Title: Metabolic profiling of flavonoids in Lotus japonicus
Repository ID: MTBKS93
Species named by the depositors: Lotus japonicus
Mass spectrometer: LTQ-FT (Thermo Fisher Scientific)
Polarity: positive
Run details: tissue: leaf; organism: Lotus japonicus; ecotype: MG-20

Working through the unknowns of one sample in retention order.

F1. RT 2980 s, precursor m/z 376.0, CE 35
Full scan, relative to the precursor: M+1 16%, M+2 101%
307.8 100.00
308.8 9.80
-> Best ion formula, uncertain: C15H17Cl3N3O2+. A better scan would help confirm this.

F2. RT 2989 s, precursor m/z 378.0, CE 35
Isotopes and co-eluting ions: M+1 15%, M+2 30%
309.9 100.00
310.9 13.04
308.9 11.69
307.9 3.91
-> Best ion formula, uncertain: C15H17Cl3N3O2+. The selected precursor is its M+2 isotope peak.

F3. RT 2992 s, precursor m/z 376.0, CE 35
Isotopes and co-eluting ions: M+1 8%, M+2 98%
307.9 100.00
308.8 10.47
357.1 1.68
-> Best ion formula, uncertain: C15H17Cl3N3O2+. A better scan would help confirm this.

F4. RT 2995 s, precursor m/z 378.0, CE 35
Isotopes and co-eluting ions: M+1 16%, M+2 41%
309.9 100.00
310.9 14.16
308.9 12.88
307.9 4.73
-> Best ion formula, uncertain: C15H17Cl3N3O2+. The selected precursor is its M+2 isotope peak.

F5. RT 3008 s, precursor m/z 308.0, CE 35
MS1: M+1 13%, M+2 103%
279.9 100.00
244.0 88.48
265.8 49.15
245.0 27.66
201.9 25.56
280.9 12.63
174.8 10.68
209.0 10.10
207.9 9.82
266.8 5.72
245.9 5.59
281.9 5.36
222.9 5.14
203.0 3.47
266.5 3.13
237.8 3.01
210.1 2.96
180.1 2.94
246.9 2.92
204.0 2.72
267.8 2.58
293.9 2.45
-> Best ion formula, uncertain: C13H8Cl2N3O2+. Possibly formed in the source.

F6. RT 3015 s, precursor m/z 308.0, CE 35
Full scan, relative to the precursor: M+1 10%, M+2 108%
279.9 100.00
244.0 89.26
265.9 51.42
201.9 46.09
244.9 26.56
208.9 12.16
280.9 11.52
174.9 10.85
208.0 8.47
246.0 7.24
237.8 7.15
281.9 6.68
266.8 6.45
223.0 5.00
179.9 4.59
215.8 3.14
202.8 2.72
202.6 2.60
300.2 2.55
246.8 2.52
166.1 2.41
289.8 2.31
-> Best ion formula, uncertain: C13H8Cl2N3O2+. Possibly formed in the source.

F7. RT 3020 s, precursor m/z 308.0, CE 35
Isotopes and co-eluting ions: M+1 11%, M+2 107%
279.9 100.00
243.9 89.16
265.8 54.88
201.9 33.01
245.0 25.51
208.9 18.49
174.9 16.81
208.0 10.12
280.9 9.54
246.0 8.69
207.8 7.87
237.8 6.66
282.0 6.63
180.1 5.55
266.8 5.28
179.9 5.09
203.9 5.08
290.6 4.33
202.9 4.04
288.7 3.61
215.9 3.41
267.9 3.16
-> Best ion formula, uncertain: C13H8Cl2N3O2+. Possibly formed in the source.

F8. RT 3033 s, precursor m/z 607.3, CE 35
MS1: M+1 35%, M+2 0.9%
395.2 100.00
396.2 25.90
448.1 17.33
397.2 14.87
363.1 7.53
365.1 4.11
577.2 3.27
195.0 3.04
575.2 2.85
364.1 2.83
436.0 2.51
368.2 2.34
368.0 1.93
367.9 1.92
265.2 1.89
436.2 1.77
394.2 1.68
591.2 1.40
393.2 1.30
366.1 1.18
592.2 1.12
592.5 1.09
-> Ion C33H39N2O9+, likely [M+H]+ of C33H38N2O9; structure open. A better scan would help confirm this.
Structure candidates for C33H38N2O9 [M+H]+, most likely first: COC(=O)C1C2CC3c4[nH]c5cc(OC)ccc5c4CCN3CC2=CC(OC(=O)c2cc(OC)c(OC)c(OC)c2)C1OC (0.18); COC(=O)C1=C2Nc3cc(OC)c(OC)cc3C23CCN2CC=CC(C(C)OC(=O)c4cc(OC)c(OC)c(OC)c4)(C1)C23 (in silico) (0.05); something else (0.77)
